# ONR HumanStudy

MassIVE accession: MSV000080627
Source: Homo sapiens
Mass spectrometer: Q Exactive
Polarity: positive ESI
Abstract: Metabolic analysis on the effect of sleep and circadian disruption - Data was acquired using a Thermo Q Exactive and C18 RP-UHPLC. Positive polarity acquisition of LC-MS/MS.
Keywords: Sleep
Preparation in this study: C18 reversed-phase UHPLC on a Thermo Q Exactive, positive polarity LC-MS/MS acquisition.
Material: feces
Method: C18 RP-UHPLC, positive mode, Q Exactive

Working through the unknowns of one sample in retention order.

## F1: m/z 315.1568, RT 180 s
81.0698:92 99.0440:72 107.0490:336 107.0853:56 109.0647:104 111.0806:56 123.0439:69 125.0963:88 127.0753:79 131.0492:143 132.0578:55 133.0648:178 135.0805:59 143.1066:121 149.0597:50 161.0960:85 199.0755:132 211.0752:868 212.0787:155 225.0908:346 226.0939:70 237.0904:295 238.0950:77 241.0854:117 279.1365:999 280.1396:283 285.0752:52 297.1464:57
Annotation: Ion C19H23O4+, likely [M+H]+ of C19H22O4; structure open. (p = 0.86).
Assigned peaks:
81.0698 = C6H9+
99.0440 = C5H7O2+
107.0490 = C7H7O+
107.0853 = C8H11+
109.0647 = C7H9O+
111.0806 = C7H11O+
123.0439 = C7H7O2+
127.0753 = C7H11O2+
131.0492 = C9H7O+
133.0648 = C9H9O+
135.0805 = C9H11O+
143.1066 = C8H15O2+
149.0597 = C9H9O2+
161.0960 = C11H13O+
199.0755 = C13H11O2+
211.0752 = C14H11O2+
225.0908 = C15H13O2+ (loss of C4H10O2)
237.0904 = C16H13O2+ (loss of C3H10O2)
241.0854 = C15H13O3+ (loss of C4H10O)
279.1365 = C19H19O2+ (loss of 2 H2O)
297.1464 = C19H21O3+ (loss of H2O)
Candidates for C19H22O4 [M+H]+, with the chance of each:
Oc1ccc2cc1Oc1ccc(cc1)CCC(O)CC(O)CC2, p=0.30
Oc1ccc2cc1Oc1ccc(cc1)CCCCC(O)C(O)C2 (in silico), p=0.05
other, p=0.65

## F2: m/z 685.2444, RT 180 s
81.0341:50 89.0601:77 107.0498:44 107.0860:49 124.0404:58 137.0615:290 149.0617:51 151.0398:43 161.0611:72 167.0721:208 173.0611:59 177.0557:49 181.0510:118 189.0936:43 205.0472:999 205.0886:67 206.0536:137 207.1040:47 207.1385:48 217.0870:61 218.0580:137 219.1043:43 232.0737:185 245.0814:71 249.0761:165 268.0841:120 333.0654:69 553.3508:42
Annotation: Low-mass fragments fit 124.0404 C6H6NO2+, 89.0601 C4H9O2+.

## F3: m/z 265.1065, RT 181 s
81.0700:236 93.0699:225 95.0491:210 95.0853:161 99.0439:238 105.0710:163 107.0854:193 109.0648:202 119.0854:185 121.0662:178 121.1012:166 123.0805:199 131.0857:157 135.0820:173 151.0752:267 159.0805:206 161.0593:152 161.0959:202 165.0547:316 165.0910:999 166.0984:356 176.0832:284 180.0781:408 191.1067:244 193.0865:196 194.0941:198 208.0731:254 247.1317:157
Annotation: Ion C14H17O5+, likely [M+H]+ of C14H16O5; structure open. (p = 0.75).
Assigned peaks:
81.0700 = C6H9+
93.0699 = C7H9+
95.0491 = C6H7O+
95.0853 = C7H11+
99.0439 = C5H7O2+
105.0710 = C8H9+
107.0854 = C8H11+
109.0648 = C7H9O+
119.0854 = C9H11+
131.0857 = C10H11+
151.0752 = C9H11O2+
159.0805 = C11H11O+
161.0593 = C10H9O2+
161.0959 = C11H13O+
165.0547 = C9H9O3+
165.0910 = C10H13O2+
166.0984 = C10H14O2+•
176.0832 = C11H12O2+•
180.0781 = C10H12O3+•
191.1067 = C12H15O2+ (loss of C2H2O3)
193.0865 = C11H13O3+ (loss of C3H4O2)
194.0941 = C11H14O3+•
208.0731 = C11H12O4+•

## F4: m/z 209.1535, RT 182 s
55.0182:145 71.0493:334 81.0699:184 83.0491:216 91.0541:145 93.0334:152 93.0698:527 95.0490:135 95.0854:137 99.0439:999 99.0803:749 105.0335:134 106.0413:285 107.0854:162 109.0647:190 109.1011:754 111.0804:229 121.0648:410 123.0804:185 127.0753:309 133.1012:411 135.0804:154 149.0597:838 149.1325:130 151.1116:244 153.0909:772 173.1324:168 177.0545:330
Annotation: Ion C13H21O2+, likely [M+H]+ of C13H20O2; structure open. (p = 0.83).
Assigned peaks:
55.0182 = C3H3O+
71.0493 = C4H7O+
81.0699 = C6H9+
83.0491 = C5H7O+
91.0541 = C7H7+
93.0334 = C6H5O+
93.0698 = C7H9+
95.0490 = C6H7O+
95.0854 = C7H11+
99.0439 = C5H7O2+
99.0803 = C6H11O+
105.0335 = C7H5O+
106.0413 = C7H6O+•
107.0854 = C8H11+
109.0647 = C7H9O+
109.1011 = C8H13+
111.0804 = C7H11O+ (loss of C6H10O)
121.0648 = C8H9O+ (loss of C5H12O)
127.0753 = C7H11O2+ (loss of C6H10)
133.1012 = C10H13+ (loss of C3H8O2)
135.0804 = C9H11O+ (loss of C4H10O)
149.1325 = C11H17+ (loss of C2H4O2)
151.1116 = C10H15O+ (loss of C3H6O)
153.0909 = C9H13O2+ (loss of C4H8)
173.1324 = C13H17+ (loss of 2 H2O)

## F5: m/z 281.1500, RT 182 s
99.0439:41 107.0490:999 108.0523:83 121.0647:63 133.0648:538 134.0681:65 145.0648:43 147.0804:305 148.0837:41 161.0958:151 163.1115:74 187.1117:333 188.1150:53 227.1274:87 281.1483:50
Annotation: Candidate ion formulas, none certain: C14H21N2O4+ 0.28.

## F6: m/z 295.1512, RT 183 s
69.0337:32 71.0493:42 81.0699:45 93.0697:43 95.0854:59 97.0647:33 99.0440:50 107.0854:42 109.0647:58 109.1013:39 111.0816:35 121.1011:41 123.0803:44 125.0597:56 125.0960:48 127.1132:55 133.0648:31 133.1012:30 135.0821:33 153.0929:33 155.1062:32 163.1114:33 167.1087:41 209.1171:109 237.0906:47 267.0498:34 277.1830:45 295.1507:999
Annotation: Reads as inorganic or metal-containing ion. This scan alone may not settle the call. (p = 0.77)

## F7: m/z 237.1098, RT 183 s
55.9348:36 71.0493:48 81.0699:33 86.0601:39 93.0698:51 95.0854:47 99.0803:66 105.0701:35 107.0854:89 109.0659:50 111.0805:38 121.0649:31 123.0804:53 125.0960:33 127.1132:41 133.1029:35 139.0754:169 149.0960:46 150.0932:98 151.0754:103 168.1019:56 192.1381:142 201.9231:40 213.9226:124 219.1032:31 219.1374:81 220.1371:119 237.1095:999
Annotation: Composition C11H18NaO4+; not identified further. Another ion of the same compound would help confirm this.

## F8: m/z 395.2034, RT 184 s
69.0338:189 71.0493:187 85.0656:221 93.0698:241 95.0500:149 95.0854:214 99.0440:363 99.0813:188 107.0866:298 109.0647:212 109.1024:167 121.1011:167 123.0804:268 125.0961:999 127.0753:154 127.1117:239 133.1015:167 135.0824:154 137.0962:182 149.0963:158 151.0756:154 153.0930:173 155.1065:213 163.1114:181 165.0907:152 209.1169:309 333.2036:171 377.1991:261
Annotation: Low-mass fragments fit 133.1015 C10H13+, 107.0866 C8H11+, 99.0813 C6H11O+, 95.0854 C7H11+, 95.0500 C6H7O+, 93.0698 C7H9+, 85.0656 C5H9O+. Candidate ion formulas, none certain: C21H31O7+ 0.11. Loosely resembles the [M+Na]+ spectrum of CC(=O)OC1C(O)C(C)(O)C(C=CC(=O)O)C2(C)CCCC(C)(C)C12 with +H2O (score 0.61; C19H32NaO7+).

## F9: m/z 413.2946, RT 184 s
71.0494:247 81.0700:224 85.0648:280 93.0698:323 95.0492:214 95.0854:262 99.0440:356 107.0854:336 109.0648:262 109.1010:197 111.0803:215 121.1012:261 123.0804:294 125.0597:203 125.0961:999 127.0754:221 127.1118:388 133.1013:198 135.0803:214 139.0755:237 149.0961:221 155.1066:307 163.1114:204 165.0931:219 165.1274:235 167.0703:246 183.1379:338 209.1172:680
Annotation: Low-mass fragments fit 133.1013 C10H13+, 109.1010 C8H13+, 107.0854 C8H11+, 95.0854 C7H11+, 93.0698 C7H9+, 81.0700 C6H9+.

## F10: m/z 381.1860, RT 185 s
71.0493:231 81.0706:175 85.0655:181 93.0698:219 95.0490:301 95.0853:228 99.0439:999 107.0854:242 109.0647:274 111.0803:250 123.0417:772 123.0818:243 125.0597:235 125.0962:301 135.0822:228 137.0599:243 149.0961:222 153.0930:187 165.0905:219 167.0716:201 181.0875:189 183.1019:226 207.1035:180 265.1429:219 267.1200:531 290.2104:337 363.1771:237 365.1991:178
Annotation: Neutral losses: H2O to 363.1771. Low-mass fragments fit 107.0854 C8H11+, 95.0853 C7H11+, 93.0698 C7H9+, 85.0655 C5H9O+, 81.0706 C6H9+. Candidate ion formulas, none certain: C18H30NaO7+ 0.09.

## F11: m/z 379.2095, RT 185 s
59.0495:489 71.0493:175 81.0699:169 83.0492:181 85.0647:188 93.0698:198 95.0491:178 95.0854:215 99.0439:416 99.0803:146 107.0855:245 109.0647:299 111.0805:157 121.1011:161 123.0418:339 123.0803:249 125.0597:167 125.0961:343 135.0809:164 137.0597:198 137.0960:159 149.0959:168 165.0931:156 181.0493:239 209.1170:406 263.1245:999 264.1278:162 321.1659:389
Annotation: Low-mass fragments fit 135.0809 C9H11O+, 107.0855 C8H11+, 95.0854 C7H11+, 93.0698 C7H9+, 81.0699 C6H9+, 59.0495 C3H7O+. Candidate ion formulas, none certain: C19H32NaO6+ 0.10.

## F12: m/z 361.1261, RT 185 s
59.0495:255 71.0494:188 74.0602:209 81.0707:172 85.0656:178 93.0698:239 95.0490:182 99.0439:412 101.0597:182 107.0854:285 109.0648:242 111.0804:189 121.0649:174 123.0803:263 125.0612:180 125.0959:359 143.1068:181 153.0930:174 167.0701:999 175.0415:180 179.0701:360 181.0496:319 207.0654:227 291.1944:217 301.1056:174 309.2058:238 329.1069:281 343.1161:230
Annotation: Ion C19H21O7+, likely [M+H]+ of C19H20O7; structure open. This scan alone may not settle the call. (p = 0.78).
Assigned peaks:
59.0495 = C3H7O+
71.0494 = C4H7O+
81.0707 = C6H9+
85.0656 = C5H9O+
93.0698 = C7H9+
95.0490 = C6H7O+
99.0439 = C5H7O2+
101.0597 = C5H9O2+
107.0854 = C8H11+
109.0648 = C7H9O+
111.0804 = C7H11O+
121.0649 = C8H9O+
143.1068 = C8H15O2+
167.0701 = C9H11O3+
179.0701 = C10H11O3+
181.0496 = C9H9O4+
207.0654 = C11H11O4+
301.1056 = C17H17O5+ (loss of C2H4O2)
343.1161 = C19H19O6+ (loss of H2O)
Candidates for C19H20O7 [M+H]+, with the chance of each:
COc1cc(C2Oc3c(OC)cc(C=O)cc3C2CO)cc(OC)c1O, p=0.12
other, p=0.88

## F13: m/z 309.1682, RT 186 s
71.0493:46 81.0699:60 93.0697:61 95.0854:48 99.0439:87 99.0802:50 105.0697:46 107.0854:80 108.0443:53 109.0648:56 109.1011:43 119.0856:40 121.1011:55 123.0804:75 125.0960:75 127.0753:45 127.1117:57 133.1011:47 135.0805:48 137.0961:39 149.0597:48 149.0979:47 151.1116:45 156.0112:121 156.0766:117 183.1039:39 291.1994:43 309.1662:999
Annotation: Low-mass fragments fit 133.1011 C10H13+, 119.0856 C9H11+, 109.1011 C8H13+, 107.0854 C8H11+, 105.0697 C8H9+, 95.0854 C7H11+, 93.0697 C7H9+, 81.0699 C6H9+.

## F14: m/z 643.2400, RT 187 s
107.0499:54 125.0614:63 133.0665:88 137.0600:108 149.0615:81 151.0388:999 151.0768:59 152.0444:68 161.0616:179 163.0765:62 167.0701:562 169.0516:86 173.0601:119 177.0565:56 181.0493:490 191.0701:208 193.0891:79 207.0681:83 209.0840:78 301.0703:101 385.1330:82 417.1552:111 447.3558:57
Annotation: Ion C33H39O13+, likely [M+H]+ of C33H38O13; structure open. Class: Tannins. (p = 0.83).
Assigned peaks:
107.0499 = C7H7O+
137.0600 = C8H9O2+
151.0388 = C8H7O3+
163.0765 = C10H11O2+
167.0701 = C9H11O3+
173.0601 = C11H9O2+
181.0493 = C9H9O4+
191.0701 = C11H11O3+
301.0703 = C16H13O6+
385.1330 = C14H25O12+
417.1552 = C22H25O8+

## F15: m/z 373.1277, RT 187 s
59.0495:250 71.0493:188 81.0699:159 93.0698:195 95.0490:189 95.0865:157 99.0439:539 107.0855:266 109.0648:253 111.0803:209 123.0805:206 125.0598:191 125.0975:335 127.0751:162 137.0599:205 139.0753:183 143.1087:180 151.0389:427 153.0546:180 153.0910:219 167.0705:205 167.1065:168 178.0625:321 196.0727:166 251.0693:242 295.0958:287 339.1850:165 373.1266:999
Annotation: Ion formula probably C20H21O7+. This scan alone may not settle the call. (p = 0.75).
Assigned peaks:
59.0495 = C3H7O+
71.0493 = C4H7O+
81.0699 = C6H9+
93.0698 = C7H9+
95.0490 = C6H7O+
95.0865 = C7H11+
99.0439 = C5H7O2+
107.0855 = C8H11+
109.0648 = C7H9O+
111.0803 = C7H11O+
125.0598 = C7H9O2+
127.0751 = C7H11O2+
137.0599 = C8H9O2+
139.0753 = C8H11O2+
151.0389 = C8H7O3+
153.0546 = C8H9O3+
153.0910 = C9H13O2+
167.0705 = C9H11O3+
167.1065 = C10H15O2+
178.0625 = C10H10O3+•
196.0727 = C10H12O4+•
251.0693 = C16H11O3+
295.0958 = C18H15O4+ (loss of C2H6O3)
373.1266 = C20H21O7+ (precursor)

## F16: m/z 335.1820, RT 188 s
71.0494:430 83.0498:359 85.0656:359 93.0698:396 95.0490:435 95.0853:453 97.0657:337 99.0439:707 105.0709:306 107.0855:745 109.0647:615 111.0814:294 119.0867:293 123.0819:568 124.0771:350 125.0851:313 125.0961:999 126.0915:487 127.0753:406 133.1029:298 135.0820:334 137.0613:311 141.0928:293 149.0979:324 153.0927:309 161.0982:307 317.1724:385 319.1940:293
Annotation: Neutral losses: H2O to 317.1724. Low-mass fragments fit 111.0814 C7H11O+, 107.0855 C8H11+, 105.0709 C8H9+, 97.0657 C6H9O+, 95.0853 C7H11+, 93.0698 C7H9+, 85.0656 C5H9O+, 83.0498 C5H7O+.

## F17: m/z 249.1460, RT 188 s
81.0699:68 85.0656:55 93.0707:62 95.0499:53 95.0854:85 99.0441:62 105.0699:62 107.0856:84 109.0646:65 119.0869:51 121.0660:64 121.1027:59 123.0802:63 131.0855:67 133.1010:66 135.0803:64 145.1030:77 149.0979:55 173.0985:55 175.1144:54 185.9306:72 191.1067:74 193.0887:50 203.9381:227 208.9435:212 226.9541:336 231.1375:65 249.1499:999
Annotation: Composition C15H21O3+; not identified further.

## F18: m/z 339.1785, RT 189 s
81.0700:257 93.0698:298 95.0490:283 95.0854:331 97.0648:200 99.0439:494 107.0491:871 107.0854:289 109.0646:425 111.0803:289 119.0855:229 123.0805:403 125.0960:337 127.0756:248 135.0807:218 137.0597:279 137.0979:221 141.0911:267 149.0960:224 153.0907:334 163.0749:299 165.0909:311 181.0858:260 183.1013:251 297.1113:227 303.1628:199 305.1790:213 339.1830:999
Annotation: Ion C18H27O6+, likely [M+H]+ of C18H26O6; structure open. (p = 0.83).
Assigned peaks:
81.0700 = C6H9+
93.0698 = C7H9+
95.0490 = C6H7O+
95.0854 = C7H11+
97.0648 = C6H9O+
99.0439 = C5H7O2+
107.0491 = C7H7O+
107.0854 = C8H11+
109.0646 = C7H9O+
111.0803 = C7H11O+
119.0855 = C9H11+
127.0756 = C7H11O2+
135.0807 = C9H11O+
137.0597 = C8H9O2+
141.0911 = C8H13O2+
149.0960 = C10H13O+
153.0907 = C9H13O2+
163.0749 = C10H11O2+
165.0909 = C10H13O2+
181.0858 = C10H13O3+
183.1013 = C10H15O3+
339.1830 = C18H27O6+ (precursor)

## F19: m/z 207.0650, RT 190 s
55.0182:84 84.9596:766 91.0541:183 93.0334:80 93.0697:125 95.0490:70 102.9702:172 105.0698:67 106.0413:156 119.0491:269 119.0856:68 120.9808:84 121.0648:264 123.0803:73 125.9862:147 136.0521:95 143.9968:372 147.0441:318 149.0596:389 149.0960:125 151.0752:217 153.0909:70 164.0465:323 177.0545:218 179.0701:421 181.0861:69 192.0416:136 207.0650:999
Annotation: Ion formula probably C11H11O4+. (p = 0.81).
Assigned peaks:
55.0182 = C3H3O+
91.0541 = C7H7+
93.0334 = C6H5O+
93.0697 = C7H9+
95.0490 = C6H7O+
105.0698 = C8H9+
106.0413 = C7H6O+•
119.0491 = C8H7O+ (loss of C3H4O3)
119.0856 = C9H11+ (loss of C2O4)
121.0648 = C8H9O+ (loss of C3H2O3)
136.0521 = C8H8O2+•
147.0441 = C9H7O2+ (loss of C2H4O2)
149.0596 = C9H9O2+ (loss of C2H2O2)
151.0752 = C9H11O2+ (loss of C2O2)
164.0465 = C9H8O3+•
177.0545 = C10H9O3+ (loss of CH2O)
179.0701 = C10H11O3+ (loss of CO)
192.0416 = C10H8O4+•
207.0650 = C11H11O4+ (precursor)
